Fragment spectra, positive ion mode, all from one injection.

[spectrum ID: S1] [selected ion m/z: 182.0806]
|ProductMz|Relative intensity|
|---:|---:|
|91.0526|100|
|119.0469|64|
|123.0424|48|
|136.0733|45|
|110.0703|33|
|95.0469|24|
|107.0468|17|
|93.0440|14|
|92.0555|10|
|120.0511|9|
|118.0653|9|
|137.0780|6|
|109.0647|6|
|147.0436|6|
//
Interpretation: Composition C9H12NO3+; not identified further. A better scan would help confirm this. RT 22 s.

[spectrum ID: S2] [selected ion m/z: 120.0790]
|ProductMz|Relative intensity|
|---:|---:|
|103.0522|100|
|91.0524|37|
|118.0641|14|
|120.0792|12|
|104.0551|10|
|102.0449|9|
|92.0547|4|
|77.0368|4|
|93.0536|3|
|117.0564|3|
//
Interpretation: Ranked ion formulas (unconfirmed): C6H11NNa+, score 0.08. Neutral losses: NH3 to 103.0522. RT 32 s.

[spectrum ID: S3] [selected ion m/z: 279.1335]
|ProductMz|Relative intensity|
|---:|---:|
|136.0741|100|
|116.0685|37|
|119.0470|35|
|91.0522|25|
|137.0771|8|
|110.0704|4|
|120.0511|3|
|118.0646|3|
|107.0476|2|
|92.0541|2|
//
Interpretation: C14H19N2O4+; most likely C14H18N2O4 as [M+H]+. No structure assigned. Likely class: Carboxylic acids and derivatives. A better scan would help confirm this. RT 46 s.
Peaks:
136.0741 C8H10NO+

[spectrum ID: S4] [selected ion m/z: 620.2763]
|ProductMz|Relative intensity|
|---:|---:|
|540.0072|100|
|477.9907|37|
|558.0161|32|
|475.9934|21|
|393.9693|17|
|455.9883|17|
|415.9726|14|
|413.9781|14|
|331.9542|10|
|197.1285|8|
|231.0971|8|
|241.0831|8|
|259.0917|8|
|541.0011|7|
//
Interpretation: Composition C25H42N5O13+; not identified further. A better scan would help confirm this. Much of the strong signal is not assigned to this ion. RT 47 s.

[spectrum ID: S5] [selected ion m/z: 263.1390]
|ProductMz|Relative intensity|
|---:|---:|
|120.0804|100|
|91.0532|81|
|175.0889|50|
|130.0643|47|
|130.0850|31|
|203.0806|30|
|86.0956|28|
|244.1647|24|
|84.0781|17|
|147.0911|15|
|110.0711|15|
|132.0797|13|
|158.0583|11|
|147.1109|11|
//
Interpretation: C14H19N2O3+; most likely C14H18N2O3 as [M+H]+. No structure assigned. A better scan would help confirm this. RT 78 s.
Peaks:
86.0956 C5H12N+
91.0532 C7H7+
120.0804 C8H10N+
130.0643 C9H8N+
130.0850 C6H12NO2+
132.0797 C9H10N+
147.0911 C9H11N2+
147.1109 C6H15N2O2+
158.0583 C10H8NO+
203.0806 C11H11N2O2+

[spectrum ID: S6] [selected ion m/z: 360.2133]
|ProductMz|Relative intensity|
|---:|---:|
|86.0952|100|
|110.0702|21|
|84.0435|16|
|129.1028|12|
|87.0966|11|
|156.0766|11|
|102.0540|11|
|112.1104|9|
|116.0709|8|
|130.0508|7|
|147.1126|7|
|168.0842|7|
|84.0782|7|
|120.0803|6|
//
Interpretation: Tentative composition C16H30N3O6+. RT 79 s.
Possible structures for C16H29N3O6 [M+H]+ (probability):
Leu-Glu-Val, CC(C)CC(N)C(=O)NC(CCC(=O)O)C(=O)NC(C(=O)O)C(C)C 20%
Leu-Ile-Asp, CCC(C)C(NC(=O)C(N)CC(C)C)C(=O)NC(CC(=O)O)C(=O)O 5%
Leu-Leu-Asp, CC(C)CC(N)C(=O)NC(CC(C)C)C(=O)NC(CC(=O)O)C(=O)O 4%
Ile-Ile-Asp, CCC(C)C(N)C(=O)NC(C(=O)NC(CC(=O)O)C(=O)O)C(C)CC 3%
not listed 68%
Peaks:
84.0435 C4H6NO+
86.0952 C5H12N+
102.0540 C4H8NO2+
110.0702 C5H8N3+
112.1104 C7H14N+
116.0709 C5H10NO2+
120.0803 C8H10N+
129.1028 C6H13N2O+
147.1126 C6H15N2O2+
156.0766 C6H10N3O2+

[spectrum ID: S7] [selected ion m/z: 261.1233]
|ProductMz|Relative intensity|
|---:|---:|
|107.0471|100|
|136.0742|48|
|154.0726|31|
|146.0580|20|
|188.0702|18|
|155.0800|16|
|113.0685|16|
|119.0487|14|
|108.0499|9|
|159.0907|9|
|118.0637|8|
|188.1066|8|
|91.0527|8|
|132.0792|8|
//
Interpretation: [M+H]+ of C14H16N2O3; probably cyclo(tyrosyl-prolyl), O=C1NC(Cc2ccc(O)cc2)C(=O)N2CCCC12 or a near isomer. Likely class: Carboxylic acids and derivatives. RT 107 s.
Possible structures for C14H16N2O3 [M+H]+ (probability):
cyclo(tyrosyl-prolyl), O=C1NC(Cc2ccc(O)cc2)C(=O)N2CCCC12 88%
not listed 12%
Peaks:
91.0527 C7H7+
118.0637 C8H8N+
119.0487 C8H7O+
132.0792 C9H10N+
136.0742 C8H10NO+
146.0580 C9H8NO+
155.0800 C7H11N2O2+
159.0907 C10H11N2+
188.0702 C11H10NO2+
188.1066 C12H14NO+

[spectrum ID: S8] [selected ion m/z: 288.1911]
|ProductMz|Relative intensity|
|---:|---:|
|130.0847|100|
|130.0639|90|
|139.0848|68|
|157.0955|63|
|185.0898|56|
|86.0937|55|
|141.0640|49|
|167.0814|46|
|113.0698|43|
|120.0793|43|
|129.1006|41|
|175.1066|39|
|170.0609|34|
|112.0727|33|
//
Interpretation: C13H26N3O4+; most likely C13H25N3O4 as [M+H]+. No structure assigned. A better scan would help confirm this. RT 138 s.
Possible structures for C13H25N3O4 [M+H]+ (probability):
Leu-Gly-Val, CC(C)CC(N)C(=O)NCC(=O)NC(C(=O)O)C(C)C 16%
Ile-Gly-Val, CCC(C)C(N)C(=O)NCC(=O)NC(C(=O)O)C(C)C 6%
Gly-Ile-Val, CCC(C)C(NC(=O)CN)C(=O)NC(C(=O)O)C(C)C 6%
Gly-Leu-Val, CC(C)CC(NC(=O)CN)C(=O)NC(C(=O)O)C(C)C 4%
not listed 68%
Peaks:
113.0698 C5H9N2O+
120.0793 C8H10N+
129.1006 C6H13N2O+
130.0639 C9H8N+
130.0847 C6H12NO2+
139.0848 C7H11N2O+
141.0640 C6H9N2O2+
157.0955 C7H13N2O2+
175.1066 C7H15N2O3+
185.0898 C8H13N2O3+

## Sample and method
Organism: Staphylococcus aureus
MS platform: impact
Strain: D592
Method: positive polarity, MS2
Time: 1.50 h
Medium: CA-MHB
Data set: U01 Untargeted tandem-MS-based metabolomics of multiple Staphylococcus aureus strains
